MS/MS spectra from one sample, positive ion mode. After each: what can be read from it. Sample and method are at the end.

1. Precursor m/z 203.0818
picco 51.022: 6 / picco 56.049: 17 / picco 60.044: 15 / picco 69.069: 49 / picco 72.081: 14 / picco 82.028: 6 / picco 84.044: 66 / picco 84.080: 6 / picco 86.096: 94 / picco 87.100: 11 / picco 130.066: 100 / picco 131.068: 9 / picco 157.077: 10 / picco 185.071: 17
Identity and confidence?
C11H11N2O2+; most likely C11H10N2O2 as [M+H]+. No structure assigned. Estimated probability 0.75. Retention 2.5 min.
Ranked candidates for C11H10N2O2 [M+H]+: Vasicinone, O=c1c2ccccc2nc2n1CCC2O, p=0.15 | not listed, p=0.85
Peak formulas, by exact mass: 185.071 = C11H9N2O+ | 130.066 = C9H8N+ | 84.044 = C4H6NO+ | 82.028 = C4H4NO+ | 60.044 = C2H6NO+ | 56.049 = C3H6N+

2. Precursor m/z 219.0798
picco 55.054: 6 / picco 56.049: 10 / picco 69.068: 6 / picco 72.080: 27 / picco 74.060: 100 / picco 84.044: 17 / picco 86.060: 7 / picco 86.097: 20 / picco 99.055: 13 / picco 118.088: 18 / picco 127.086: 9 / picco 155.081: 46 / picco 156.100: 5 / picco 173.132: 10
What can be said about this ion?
Best ion formula, uncertain: C8H15N2O3S+. Estimated probability 0.58. Retention 2.0 min.
Peak formulas, by exact mass: 127.086 = C6H11N2O+ | 99.055 = C4H7N2O+ | 86.097 = C5H12N+ | 86.060 = C4H8NO+ | 84.044 = C4H6NO+ | 74.060 = C3H8NO+ | 72.080 = C4H10N+ | 56.049 = C3H6N+ | 55.054 = C4H7+

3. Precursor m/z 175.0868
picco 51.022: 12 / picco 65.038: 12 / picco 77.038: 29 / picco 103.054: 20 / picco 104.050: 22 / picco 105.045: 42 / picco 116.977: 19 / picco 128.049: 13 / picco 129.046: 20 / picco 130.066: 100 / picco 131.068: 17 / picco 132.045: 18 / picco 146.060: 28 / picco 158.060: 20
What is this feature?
C10H11N2O+; most likely C10H10N2O as [M+H]+. No structure assigned. Estimated probability 0.87. Retention 2.5 min.
Peak formulas, by exact mass: 158.060 = C10H8NO+ | 146.060 = C9H8NO+ | 132.045 = C8H6NO+ | 130.066 = C9H8N+ | 128.049 = C9H6N+ | 105.045 = C6H5N2+ | 104.050 = C7H6N+ | 103.054 = C8H7+ | 77.038 = C6H5+ | 65.038 = C5H5+

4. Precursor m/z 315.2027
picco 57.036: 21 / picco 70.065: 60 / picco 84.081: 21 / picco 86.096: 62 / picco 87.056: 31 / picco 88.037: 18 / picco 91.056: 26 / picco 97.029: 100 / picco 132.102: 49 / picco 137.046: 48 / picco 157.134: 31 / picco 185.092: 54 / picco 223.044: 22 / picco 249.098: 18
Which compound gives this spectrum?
Best ion formula, uncertain: C14H27N4O4+. Estimated probability 0.50. Retention 2.3 min.
Peak formulas, by exact mass: 185.092 = C8H13N2O3+ | 157.134 = C8H17N2O+ | 137.046 = C5H5N4O+ | 132.102 = C6H14NO2+ | 97.029 = C5H5O2+ | 87.056 = C3H7N2O+ | 86.096 = C5H12N+ | 84.081 = C5H10N+ | 70.065 = C4H8N+

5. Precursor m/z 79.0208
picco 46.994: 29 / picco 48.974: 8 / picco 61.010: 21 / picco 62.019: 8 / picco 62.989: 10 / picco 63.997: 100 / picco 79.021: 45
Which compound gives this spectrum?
Likely Dimethyl sulfoxide, C[S+](C)[O-] (C2H6OS, [M+H]+). Estimated probability 0.78. Retention 2.2 min.
Ranked candidates for C2H6OS [M+H]+: Dimethyl sulfoxide, C[S+](C)[O-], p=0.78 | not listed, p=0.22
Peak formulas, by exact mass: 79.021 = C2H7OS+ precursor | 62.989 = CH3OS+ | 61.010 = C2H5S+ | 48.974 = HOS+

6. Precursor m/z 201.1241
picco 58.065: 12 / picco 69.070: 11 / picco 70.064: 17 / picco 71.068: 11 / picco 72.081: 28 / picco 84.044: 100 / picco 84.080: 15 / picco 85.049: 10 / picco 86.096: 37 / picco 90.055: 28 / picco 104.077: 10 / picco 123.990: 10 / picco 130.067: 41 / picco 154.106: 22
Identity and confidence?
C9H17N2O3+; most likely C9H16N2O3 as [M+H]+. No structure assigned. A better scan would help confirm this. Estimated probability 0.76. Retention 2.5 min.
Peak formulas, by exact mass: 90.055 = C3H8NO2+ | 86.096 = C5H12N+ | 84.080 = C5H10N+ | 84.044 = C4H6NO+ | 72.081 = C4H10N+ | 70.064 = C4H8N+ | 69.070 = C5H9+ | 58.065 = C3H8N+

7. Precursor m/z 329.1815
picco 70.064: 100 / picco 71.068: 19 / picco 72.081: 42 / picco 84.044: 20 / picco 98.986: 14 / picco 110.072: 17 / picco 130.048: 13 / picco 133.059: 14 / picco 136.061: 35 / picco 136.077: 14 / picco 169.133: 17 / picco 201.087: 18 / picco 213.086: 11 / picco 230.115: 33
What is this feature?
Best ion formula, uncertain: C14H25N4O5+. A better scan would help confirm this. Estimated probability 0.73. Retention 2.4 min.
Ranked candidates for C14H24N4O5 [M+H]+: Val-Pro-Asn, CC(C)C(N)C(=O)N1CCCC1C(=O)NC(CC(N)=O)C(=O)O, p=0.37 | not listed, p=0.63
Peak formulas, by exact mass: 230.115 = C9H16N3O4+ | 213.086 = C9H13N2O4+ | 201.087 = C8H13N2O4+ | 169.133 = C9H17N2O+ | 136.061 = C4H10NO4+ | 110.072 = C5H8N3+ | 84.044 = C4H6NO+ | 72.081 = C4H10N+ | 70.064 = C4H8N+

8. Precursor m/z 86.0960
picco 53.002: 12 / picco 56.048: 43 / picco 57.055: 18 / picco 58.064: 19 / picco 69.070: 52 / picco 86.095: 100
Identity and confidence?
Mass differences fit NH3 to 69.070, C2H4 to 58.064. Low-mass fragments fit 69.070 C5H9+. Retention 2.3 min.

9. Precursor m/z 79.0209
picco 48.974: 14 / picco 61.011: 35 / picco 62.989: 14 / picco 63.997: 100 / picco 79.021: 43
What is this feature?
Likely Dimethyl sulfoxide, C[S+](C)[O-] or a close isomer (C2H6OS, [M+H]+). Estimated probability 0.83. Retention 2.1 min.
Ranked candidates for C2H6OS [M+H]+: Dimethyl sulfoxide, C[S+](C)[O-], p=0.45 | not listed, p=0.55
Peak formulas, by exact mass: 79.021 = C2H7OS+ precursor | 61.011 = C2H5S+ | 48.974 = HOS+

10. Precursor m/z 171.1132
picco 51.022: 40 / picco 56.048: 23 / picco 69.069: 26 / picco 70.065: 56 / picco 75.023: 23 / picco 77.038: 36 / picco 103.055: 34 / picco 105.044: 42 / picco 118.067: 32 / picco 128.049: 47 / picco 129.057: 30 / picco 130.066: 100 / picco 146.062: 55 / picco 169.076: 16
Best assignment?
Best ion formula, uncertain: C8H15N2O2+. A better scan would help confirm this. Much of the strong signal is not assigned to this ion. Retention 2.5 min.

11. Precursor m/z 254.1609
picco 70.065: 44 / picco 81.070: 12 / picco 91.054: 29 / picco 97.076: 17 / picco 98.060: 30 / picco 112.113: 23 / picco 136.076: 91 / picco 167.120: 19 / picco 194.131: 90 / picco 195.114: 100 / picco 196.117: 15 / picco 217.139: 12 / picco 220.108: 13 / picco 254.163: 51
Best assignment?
C11H20N5O2+; most likely C11H19N5O2 as [M+H]+. No structure assigned. Estimated probability 0.75. Retention 2.6 min.
Ranked candidates for C11H19N5O2 [M+H]+: Verpacamide A, NC(N)=NCCCC1NC(=O)C2CCCN2C1=O, p=0.38 | not listed, p=0.62
Peak formulas, by exact mass: 254.163 = C11H20N5O2+ precursor | 195.114 = C10H15N2O2+ | 136.076 = C8H10NO+ | 112.113 = C7H14N+ | 98.060 = C5H8NO+ | 97.076 = C5H9N2+ | 91.054 = C7H7+ | 81.070 = C6H9+ | 70.065 = C4H8N+

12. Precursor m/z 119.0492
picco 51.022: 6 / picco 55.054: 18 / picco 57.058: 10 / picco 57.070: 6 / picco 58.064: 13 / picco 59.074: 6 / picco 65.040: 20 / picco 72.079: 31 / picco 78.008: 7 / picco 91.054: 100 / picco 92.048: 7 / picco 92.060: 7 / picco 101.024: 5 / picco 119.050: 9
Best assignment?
The ion is C8H7O+. A better scan would help confirm this. Estimated probability 0.98. Retention 2.0 min.
Ranked candidates: Benzofuran, c1ccc2occc2c1 as [M+H]+, p=0.10 | Phenylacetic acid, O=C(O)Cc1ccccc1 as [M+H-H2O]+, p=0.07 | 1H-2-benzofuran-2-ium, C1=[O+]Cc2ccccc21 as [M]+, p=0.05 | not listed, p=0.78
Peak formulas, by exact mass: 119.050 = C8H7O+ precursor | 91.054 = C7H7+ | 65.040 = C5H5+

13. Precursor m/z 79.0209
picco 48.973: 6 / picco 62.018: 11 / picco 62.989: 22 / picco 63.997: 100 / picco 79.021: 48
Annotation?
Likely Dimethyl sulfoxide, C[S+](C)[O-] (C2H6OS, [M+H]+). Estimated probability 0.78. Retention 2.2 min.
Ranked candidates for C2H6OS [M+H]+: Dimethyl sulfoxide, C[S+](C)[O-], p=0.78 | not listed, p=0.22
Peak formulas, by exact mass: 79.021 = C2H7OS+ precursor | 62.989 = CH3OS+ | 48.973 = HOS+

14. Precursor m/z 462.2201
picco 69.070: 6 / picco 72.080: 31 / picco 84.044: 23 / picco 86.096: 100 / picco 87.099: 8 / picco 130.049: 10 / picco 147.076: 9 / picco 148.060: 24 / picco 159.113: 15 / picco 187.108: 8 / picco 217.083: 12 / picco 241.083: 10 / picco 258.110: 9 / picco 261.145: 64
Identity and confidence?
C18H32N5O9+; most likely C18H31N5O9 as [M+H]+. No structure assigned. A better scan would help confirm this. Estimated probability 0.91. Retention 2.4 min.
Ranked candidates for C18H31N5O9 [M+H]+: CC(C)C(NC(=O)C(N)CO)C(=O)NC(CCC(=O)O)C(=O)NC(CCC(N)=O)C(=O)O (in silico), p=0.11 | not listed, p=0.89
Peak formulas, by exact mass: 261.145 = C11H21N2O5+ | 241.083 = C10H13N2O5+ | 187.108 = C8H15N2O3+ | 159.113 = C7H15N2O2+ | 148.060 = C5H10NO4+ | 147.076 = C5H11N2O3+ | 130.049 = C5H8NO3+ | 86.096 = C5H12N+ | 84.044 = C4H6NO+ | 69.070 = C5H9+

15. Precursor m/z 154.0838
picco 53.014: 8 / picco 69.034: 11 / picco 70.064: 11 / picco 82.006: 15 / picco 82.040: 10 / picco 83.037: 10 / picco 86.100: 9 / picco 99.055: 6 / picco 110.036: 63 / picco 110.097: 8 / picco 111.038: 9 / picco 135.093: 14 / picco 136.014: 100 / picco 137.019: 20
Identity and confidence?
Best ion formula, uncertain: C6H13NNaO2+. This ion alone may not settle the call. Much of the strong signal is not assigned to this ion. Retention 2.1 min.

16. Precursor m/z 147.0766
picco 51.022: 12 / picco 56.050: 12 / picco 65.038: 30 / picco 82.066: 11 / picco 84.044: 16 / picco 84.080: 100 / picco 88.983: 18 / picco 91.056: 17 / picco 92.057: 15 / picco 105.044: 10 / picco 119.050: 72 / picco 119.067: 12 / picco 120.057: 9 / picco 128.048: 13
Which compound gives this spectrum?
C5H11N2O3+; most likely C5H10N2O3 as [M+H]+. No structure assigned. Retention 2.0 min.

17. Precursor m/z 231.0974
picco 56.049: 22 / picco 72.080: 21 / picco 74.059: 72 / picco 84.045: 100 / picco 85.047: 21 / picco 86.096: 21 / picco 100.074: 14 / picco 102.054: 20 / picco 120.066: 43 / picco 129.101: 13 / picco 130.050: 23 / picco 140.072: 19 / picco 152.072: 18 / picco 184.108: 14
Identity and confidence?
The ion is C9H15N2O5+. A better scan would help confirm this. Retention 2.2 min.

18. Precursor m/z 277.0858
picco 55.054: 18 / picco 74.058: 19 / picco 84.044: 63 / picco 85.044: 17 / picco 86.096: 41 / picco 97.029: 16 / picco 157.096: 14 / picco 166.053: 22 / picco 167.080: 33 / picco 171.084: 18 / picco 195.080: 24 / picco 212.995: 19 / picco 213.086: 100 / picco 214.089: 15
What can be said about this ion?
C10H17N2O5S+; most likely C10H16N2O5S as [M+H]+. No structure assigned. Retention 2.0 min.

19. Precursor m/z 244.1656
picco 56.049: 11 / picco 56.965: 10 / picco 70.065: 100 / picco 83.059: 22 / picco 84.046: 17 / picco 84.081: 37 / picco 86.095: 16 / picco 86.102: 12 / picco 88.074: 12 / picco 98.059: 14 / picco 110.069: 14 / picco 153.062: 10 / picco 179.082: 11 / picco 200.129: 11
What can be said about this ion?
Best ion formula, uncertain: C11H22N3O3+. Estimated probability 0.58. Retention 2.3 min.
Ranked candidates for C11H21N3O3 [M+H]+: prolyllysine, NCCCCC(NC(=O)C1CCCN1)C(=O)O, p=0.38 | not listed, p=0.62
Peak formulas, by exact mass: 200.129 = C10H18NO3+ | 98.059 = C5H8NO+ | 84.081 = C5H10N+ | 70.065 = C4H8N+ | 56.049 = C3H6N+

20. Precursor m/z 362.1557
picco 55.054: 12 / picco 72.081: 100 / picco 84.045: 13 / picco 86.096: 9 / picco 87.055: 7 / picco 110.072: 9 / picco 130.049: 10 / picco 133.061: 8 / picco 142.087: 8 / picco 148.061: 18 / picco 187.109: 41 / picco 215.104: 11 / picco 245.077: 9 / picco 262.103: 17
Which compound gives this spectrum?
Tentatively Val-Asp-Glu, CC(C)C(N)C(=O)NC(CC(=O)O)C(=O)NC(CCC(=O)O)C(=O)O or a related isomer (C14H23N3O8, [M+H]+). Estimated probability 0.52. Retention 2.3 min.
Ranked candidates for C14H23N3O8 [M+H]+: Val-Asp-Glu, CC(C)C(N)C(=O)NC(CC(=O)O)C(=O)NC(CCC(=O)O)C(=O)O, p=0.39 | not listed, p=0.61
Peak formulas, by exact mass: 262.103 = C9H16N3O6+ | 245.077 = C9H13N2O6+ | 215.104 = C9H15N2O4+ | 148.061 = C5H10NO4+ | 142.087 = C7H12NO2+ | 133.061 = C4H9N2O3+ | 130.049 = C5H8NO3+ | 87.055 = C3H7N2O+ | 84.045 = C4H6NO+ | 72.081 = C4H10N+ | 55.054 = C4H7+

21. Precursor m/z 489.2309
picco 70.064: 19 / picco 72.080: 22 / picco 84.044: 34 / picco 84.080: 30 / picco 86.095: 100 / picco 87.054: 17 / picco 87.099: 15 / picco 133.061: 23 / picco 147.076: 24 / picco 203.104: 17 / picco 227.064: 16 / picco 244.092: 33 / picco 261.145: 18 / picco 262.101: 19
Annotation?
Best ion formula, uncertain: C19H33N6O9+. A better scan would help confirm this. Estimated probability 0.70. Retention 2.5 min.
Peak formulas, by exact mass: 262.101 = C7H14N6O5+• | 261.145 = C11H21N2O5+ | 244.092 = C7H12N6O4+• | 203.104 = C9H11N6+ | 147.076 = C5H11N2O3+ | 133.061 = C4H9N2O3+ | 84.080 = C5H10N+ | 84.044 = C4H6NO+ | 72.080 = C4H10N+ | 70.064 = C4H8N+

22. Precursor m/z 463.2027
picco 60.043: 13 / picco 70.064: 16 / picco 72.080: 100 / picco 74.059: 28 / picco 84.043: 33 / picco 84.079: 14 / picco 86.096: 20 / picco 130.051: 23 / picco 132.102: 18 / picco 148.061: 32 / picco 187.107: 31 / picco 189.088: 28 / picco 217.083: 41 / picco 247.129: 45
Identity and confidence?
C18H31N4O10+; most likely C18H30N4O10 as [M+H]+. No structure assigned. Class: Polypeptides. Estimated probability 0.89. Retention 2.2 min.
Peak formulas, by exact mass: 247.129 = C10H19N2O5+ | 217.083 = C8H13N2O5+ | 189.088 = C7H13N2O4+ | 187.107 = C8H15N2O3+ | 148.061 = C5H10NO4+ | 132.102 = C6H14NO2+ | 86.096 = C5H12N+ | 72.080 = C4H10N+ | 70.064 = C4H8N+

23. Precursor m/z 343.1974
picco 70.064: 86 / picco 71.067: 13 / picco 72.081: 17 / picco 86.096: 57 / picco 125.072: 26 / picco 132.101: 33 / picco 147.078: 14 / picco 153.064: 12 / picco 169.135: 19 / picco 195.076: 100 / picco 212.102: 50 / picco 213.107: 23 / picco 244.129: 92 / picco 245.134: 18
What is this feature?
Tentatively Val-Pro-Gln, CC(C)C(N)C(=O)N1CCCC1C(=O)NC(CCC(N)=O)C(=O)O or a related isomer (C15H26N4O5, [M+H]+). Estimated probability 0.52. Retention 2.1 min.
Ranked candidates for C15H26N4O5 [M+H]+: Val-Pro-Gln, CC(C)C(N)C(=O)N1CCCC1C(=O)NC(CCC(N)=O)C(=O)O, p=0.52 | not listed, p=0.48
Peak formulas, by exact mass: 244.129 = C10H18N3O4+ | 212.102 = C9H14N3O3+ | 195.076 = C9H11N2O3+ | 132.101 = C6H14NO2+ | 125.072 = C6H9N2O+ | 86.096 = C5H12N+ | 72.081 = C4H10N+ | 70.064 = C4H8N+

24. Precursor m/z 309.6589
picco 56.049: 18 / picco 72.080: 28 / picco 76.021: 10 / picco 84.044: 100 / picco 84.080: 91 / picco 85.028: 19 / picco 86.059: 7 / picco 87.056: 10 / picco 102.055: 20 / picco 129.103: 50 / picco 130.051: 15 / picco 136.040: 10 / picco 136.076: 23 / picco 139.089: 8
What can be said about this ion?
Low-mass fragments fit 102.055 C4H8NO2+, 87.056 C3H7N2O+, 84.044 C4H6NO+, 72.080 C4H10N+. Often a marker: 84.044 (glutamate or glutamine fragment); isomers are possible. Retention 2.6 min.

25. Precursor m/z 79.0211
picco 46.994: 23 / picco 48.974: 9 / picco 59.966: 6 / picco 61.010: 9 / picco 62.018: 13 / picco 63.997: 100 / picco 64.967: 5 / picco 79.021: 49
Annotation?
Likely Dimethyl sulfoxide, C[S+](C)[O-] (C2H6OS, [M+H]+). Estimated probability 0.78. Retention 2.1 min.
Ranked candidates for C2H6OS [M+H]+: Dimethyl sulfoxide, C[S+](C)[O-], p=0.78 | not listed, p=0.22
Peak formulas, by exact mass: 79.021 = C2H7OS+ precursor | 61.010 = C2H5S+ | 48.974 = HOS+

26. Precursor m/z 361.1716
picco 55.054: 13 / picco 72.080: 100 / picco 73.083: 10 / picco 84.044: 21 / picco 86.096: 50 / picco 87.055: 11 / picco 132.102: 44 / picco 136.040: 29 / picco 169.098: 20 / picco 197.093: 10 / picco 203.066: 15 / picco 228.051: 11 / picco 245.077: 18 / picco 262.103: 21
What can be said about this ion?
Tentatively Val-Asn-Glu, CC(C)C(N)C(=O)NC(CC(N)=O)C(=O)NC(CCC(=O)O)C(=O)O or a related isomer (C14H24N4O7, [M+H]+). Estimated probability 0.52. Retention 2.2 min.
Ranked candidates for C14H24N4O7 [M+H]+: Val-Asn-Glu, CC(C)C(N)C(=O)NC(CC(N)=O)C(=O)NC(CCC(=O)O)C(=O)O, p=0.42 | not listed, p=0.58
Peak formulas, by exact mass: 262.103 = C9H16N3O6+ | 245.077 = C9H13N2O6+ | 228.051 = C9H10NO6+ | 203.066 = C7H11N2O5+ | 197.093 = C9H13N2O3+ | 169.098 = C8H13N2O2+ | 136.040 = C7H6NO2+ | 132.102 = C6H14NO2+ | 87.055 = C3H7N2O+ | 86.096 = C5H12N+ | 84.044 = C4H6NO+ | 72.080 = C4H10N+ | 55.054 = C4H7+

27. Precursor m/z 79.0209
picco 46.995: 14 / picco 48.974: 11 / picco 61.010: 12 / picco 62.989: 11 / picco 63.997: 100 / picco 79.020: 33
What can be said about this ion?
Best ion formula, uncertain: C2H7OS+. This spectrum alone may not be enough to confirm it. Estimated probability 0.65. Retention 2.4 min.
Ranked candidates for C2H6OS [M+H]+: Dimethyl sulfoxide, C[S+](C)[O-], p=0.56 | not listed, p=0.44
Peak formulas, by exact mass: 62.989 = CH3OS+ | 61.010 = C2H5S+ | 48.974 = HOS+ | 46.995 = CH3S+

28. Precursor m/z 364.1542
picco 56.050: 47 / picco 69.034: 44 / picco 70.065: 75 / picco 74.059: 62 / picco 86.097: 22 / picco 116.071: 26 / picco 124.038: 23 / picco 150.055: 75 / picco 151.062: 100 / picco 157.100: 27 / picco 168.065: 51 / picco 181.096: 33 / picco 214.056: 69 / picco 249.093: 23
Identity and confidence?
C14H26N3O6S+; most likely C14H25N3O6S as [M+H]+. No structure assigned. Estimated probability 0.78. Retention 2.6 min.
Ranked candidates for C14H25N3O6S [M+H]+: CC(O)C(N)C(=O)NC(CCS(C)=O)C(=O)N1CCCC1C(=O)O (in silico), p=0.18 | not listed, p=0.82
Peak formulas, by exact mass: 249.093 = C12H15N3OS+• | 214.056 = C12H10N2S+• | 168.065 = C8H10NO3+ | 150.055 = C8H8NO2+ | 116.071 = C5H10NO2+ | 86.097 = C5H12N+ | 70.065 = C4H8N+ | 69.034 = C4H5O+ | 56.050 = C3H6N+

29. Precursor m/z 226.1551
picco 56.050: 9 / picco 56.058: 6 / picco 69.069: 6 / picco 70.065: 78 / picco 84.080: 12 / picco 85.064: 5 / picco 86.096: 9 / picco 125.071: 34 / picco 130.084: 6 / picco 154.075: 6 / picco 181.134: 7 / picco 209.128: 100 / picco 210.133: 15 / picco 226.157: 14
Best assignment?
C11H20N3O2+; most likely C11H19N3O2 as [M+H]+. No structure assigned. Class: Carboxylic acids and derivatives. Estimated probability 0.78. Retention 2.3 min.
Ranked candidates for C11H19N3O2 [M+H]+: NCCCCC1NC(=O)C2CCCN2C1=O, p=0.30 | not listed, p=0.70
Peak formulas, by exact mass: 226.157 = C11H20N3O2+ precursor | 209.128 = C11H17N2O2+ | 181.134 = C10H17N2O+ | 125.071 = C6H9N2O+ | 86.096 = C5H12N+ | 85.064 = C5H9O+ | 70.065 = C4H8N+ | 56.050 = C3H6N+

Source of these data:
Source: Pseudomonas aeruginosa
Instrument: timsTOF Pro
Preparation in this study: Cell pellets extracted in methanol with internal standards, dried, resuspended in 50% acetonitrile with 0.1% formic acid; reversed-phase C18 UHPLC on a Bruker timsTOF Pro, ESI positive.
Extract: methanol
Time: grown to OD600 about 2
Method: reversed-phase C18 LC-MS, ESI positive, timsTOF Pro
Strain: isolate CH2706
Material: bacterial cell pellet
Medium: LB medium
Study: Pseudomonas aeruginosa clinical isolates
Keywords: Pseudomonas aeruginosa
